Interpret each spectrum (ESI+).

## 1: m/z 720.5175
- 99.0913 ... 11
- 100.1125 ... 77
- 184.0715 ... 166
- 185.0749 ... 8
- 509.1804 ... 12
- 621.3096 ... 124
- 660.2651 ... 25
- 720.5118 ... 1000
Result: Fragments with one fitting formula: 100.1125 C6H14N+, 99.0913 C5H11N2+. Formula: undetermined. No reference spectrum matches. Eluted at 4.7 min.

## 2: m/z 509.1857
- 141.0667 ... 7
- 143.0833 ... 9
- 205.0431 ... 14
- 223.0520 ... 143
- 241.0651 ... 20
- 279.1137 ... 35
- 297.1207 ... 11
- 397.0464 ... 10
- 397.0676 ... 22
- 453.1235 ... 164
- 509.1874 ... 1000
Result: Reads as metal adduct ion. Eluted at 4.7 min.

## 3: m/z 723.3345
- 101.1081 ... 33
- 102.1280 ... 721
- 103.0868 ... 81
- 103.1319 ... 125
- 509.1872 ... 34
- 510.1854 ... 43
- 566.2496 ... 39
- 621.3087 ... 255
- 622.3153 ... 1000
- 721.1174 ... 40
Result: Fragments with one fitting formula: 103.0868 C4H11N2O+, 102.1280 C6H16N+. Formula: undetermined. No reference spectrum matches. Eluted at 4.8 min.

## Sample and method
Sample: method: positive mode QTOF; run type: pooled QC
Title: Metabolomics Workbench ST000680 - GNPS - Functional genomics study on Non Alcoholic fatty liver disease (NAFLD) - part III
